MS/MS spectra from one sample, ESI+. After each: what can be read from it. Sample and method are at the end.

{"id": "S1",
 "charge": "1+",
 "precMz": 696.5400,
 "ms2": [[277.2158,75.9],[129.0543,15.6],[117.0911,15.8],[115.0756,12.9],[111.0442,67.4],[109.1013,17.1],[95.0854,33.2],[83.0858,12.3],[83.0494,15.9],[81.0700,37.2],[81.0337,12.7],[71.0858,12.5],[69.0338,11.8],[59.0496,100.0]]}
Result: Candidate ion formulas, none certain: C40H74NO8+, score 0.88. The first would be C40H73NO8 as [M+H]+. If C40H74NO8+: fragments: 277.2158 C18H29O2+, 129.0543 C6H9O3+, 117.0911 C6H13O2+, 115.0756 C6H11O2+, 111.0442 C6H7O2+, 109.1013 C8H13+, 95.0854 C7H11+, 83.0858 C6H11+, 83.0494 C5H7O+, 81.0700 C6H9+, 81.0337 C5H5O+, 71.0858 C5H11+, 69.0338 C4H5O+, 59.0496 C3H7O+. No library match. It comes off at 9.7 min.

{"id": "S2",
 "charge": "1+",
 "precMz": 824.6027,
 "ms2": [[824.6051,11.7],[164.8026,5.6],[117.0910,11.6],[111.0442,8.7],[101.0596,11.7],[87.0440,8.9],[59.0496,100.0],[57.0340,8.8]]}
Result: Fragments with one fitting formula: 117.0910 C6H13O2+, 111.0442 C6H7O2+, 101.0596 C5H9O2+, 87.0440 C4H7O2+, 59.0496 C3H7O+, 57.0340 C3H5O+. No formula scored well. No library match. It comes off at 9.7 min.

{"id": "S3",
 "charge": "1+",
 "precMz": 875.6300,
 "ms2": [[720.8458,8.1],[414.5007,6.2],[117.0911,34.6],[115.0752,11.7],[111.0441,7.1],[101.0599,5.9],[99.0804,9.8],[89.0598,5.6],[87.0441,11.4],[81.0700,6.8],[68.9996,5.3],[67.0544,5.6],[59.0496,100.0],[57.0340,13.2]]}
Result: Fragments with one fitting formula: 117.0911 C6H13O2+, 115.0752 C6H11O2+, 111.0441 C6H7O2+, 101.0599 C5H9O2+, 99.0804 C6H11O+, 89.0598 C4H9O2+, 87.0441 C4H7O2+, 81.0700 C6H9+, 67.0544 C5H7+, 59.0496 C3H7O+, 57.0340 C3H5O+. No formula scored well. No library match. It comes off at 9.7 min.

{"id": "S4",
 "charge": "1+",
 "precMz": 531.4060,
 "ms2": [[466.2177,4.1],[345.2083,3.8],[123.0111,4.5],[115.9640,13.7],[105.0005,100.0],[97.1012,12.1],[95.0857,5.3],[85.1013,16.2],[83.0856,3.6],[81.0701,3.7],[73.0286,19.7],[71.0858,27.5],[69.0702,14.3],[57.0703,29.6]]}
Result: [M+H]+ of C30H58O5S; probably CCCCCCCCCCCCOC(=O)CCSCCC(=O)OCCCCCCC(O)CCCCC or a near isomer. Class: Carboxylic acids and derivatives. (p = 0.85). It comes off at 9.7 min.
Candidates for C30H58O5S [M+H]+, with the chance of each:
Didodecyl 3,3'-sulphinylbispropionate, CCCCCCCCCCCCOC(=O)CC[S+]([O-])CCC(=O)OCCCCCCCCCCCC 0.30
CCCCCCCCCCCCOC(=O)CCSCCC(=O)OCCCCCCC(O)CCCCC 0.05
CCCCCCCCCCCCOC(=O)CCSCC(O)C(=O)OCCCCCCCCCCCC 0.04
CC(C)CCCCCCCCCOC(=O)CC[S+]([O-])CCC(=O)OCCCCCCCCCC(C)C (in silico) 0.03
CCCCCCCCCCCCOC(=O)CCSCCC(=O)OCCCCCCCCCCCCO (in silico) 0.03
something else 0.55
Peak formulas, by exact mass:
m/z 123.0111 C3H7O3S+
m/z 105.0005 C3H5O2S+
m/z 97.1012 C7H13+
m/z 95.0857 C7H11+
m/z 85.1013 C6H13+
m/z 73.0286 C3H5O2+
m/z 71.0858 C5H11+
m/z 69.0702 C5H9+
m/z 57.0703 C4H9+

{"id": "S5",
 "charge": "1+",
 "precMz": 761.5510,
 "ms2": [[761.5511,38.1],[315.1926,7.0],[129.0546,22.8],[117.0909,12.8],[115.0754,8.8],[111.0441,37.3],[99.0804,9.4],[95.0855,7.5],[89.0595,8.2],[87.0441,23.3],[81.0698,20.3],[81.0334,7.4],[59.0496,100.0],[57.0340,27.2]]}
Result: Fragments with one fitting formula: 129.0546 C6H9O3+, 117.0909 C6H13O2+, 115.0754 C6H11O2+, 111.0441 C6H7O2+, 99.0804 C6H11O+, 95.0855 C7H11+, 89.0595 C4H9O2+, 87.0441 C4H7O2+, 81.0698 C6H9+, 81.0334 C5H5O+, 59.0496 C3H7O+, 57.0340 C3H5O+. No formula scored well. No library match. It comes off at 9.7 min.

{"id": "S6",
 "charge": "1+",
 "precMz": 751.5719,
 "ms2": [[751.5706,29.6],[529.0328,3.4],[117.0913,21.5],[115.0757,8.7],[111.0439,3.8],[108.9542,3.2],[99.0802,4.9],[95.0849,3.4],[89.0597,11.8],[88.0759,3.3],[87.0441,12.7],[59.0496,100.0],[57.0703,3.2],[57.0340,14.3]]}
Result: Candidate ion formulas, none certain: C44H79O9+, score 0.86. The first would be C44H78O9 as [M+H]+. If C44H79O9+: main product ions: 117.0913 C6H13O2+, 115.0757 C6H11O2+, 99.0802 C6H11O+, 87.0441 C4H7O2+, 59.0496 C3H7O+, 57.0340 C3H5O+. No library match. It comes off at 9.7 min.

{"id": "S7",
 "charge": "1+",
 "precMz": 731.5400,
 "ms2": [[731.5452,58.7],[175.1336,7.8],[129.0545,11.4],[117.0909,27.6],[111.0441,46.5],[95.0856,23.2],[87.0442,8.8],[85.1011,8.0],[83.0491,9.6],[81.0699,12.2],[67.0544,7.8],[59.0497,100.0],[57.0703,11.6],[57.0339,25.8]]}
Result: Best ion formula, uncertain: C42H76NaO8+. Another ion of the same compound would help confirm this. (p = 0.50). It comes off at 9.7 min.
Peak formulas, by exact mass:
m/z 731.5452 C42H76NaO8+ precursor
m/z 175.1336 C9H19O3+
m/z 129.0545 C6H9O3+
m/z 117.0909 C6H13O2+
m/z 111.0441 C6H7O2+
m/z 95.0856 C7H11+
m/z 87.0442 C4H7O2+
m/z 85.1011 C6H13+
m/z 83.0491 C5H7O+
m/z 81.0699 C6H9+
m/z 67.0544 C5H7+
m/z 59.0497 C3H7O+
m/z 57.0703 C4H9+
m/z 57.0339 C3H5O+

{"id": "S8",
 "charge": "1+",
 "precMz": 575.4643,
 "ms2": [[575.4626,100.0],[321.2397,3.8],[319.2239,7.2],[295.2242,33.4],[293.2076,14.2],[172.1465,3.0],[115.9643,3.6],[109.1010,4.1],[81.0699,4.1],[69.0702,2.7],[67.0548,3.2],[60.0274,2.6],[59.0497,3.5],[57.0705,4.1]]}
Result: Best ion formula, uncertain: C34H64NaO5+. Another ion of the same compound would help confirm this. (p = 0.50). It comes off at 9.8 min.
Peak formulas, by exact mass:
m/z 575.4626 C34H64NaO5+ precursor
m/z 321.2397 C18H34NaO3+
m/z 319.2239 C18H32NaO3+
m/z 295.2242 C16H32NaO3+
m/z 293.2076 C16H30NaO3+
m/z 109.1010 C8H13+
m/z 81.0699 C6H9+
m/z 69.0702 C5H9+
m/z 67.0548 C5H7+
m/z 59.0497 C3H7O+
m/z 57.0705 C4H9+

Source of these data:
Source: Mus musculus
Acquired on: Q Exactive
Run details: treatment: sleep deprivation; material: serum; extract: methanol-water (4:1); method: C18 reverse phase, positive mode, Q Exactive; strain: C57BL/6N
Study: ONR Primary - plasma
Tags: sleep, GNPS, plasma, metabolomics
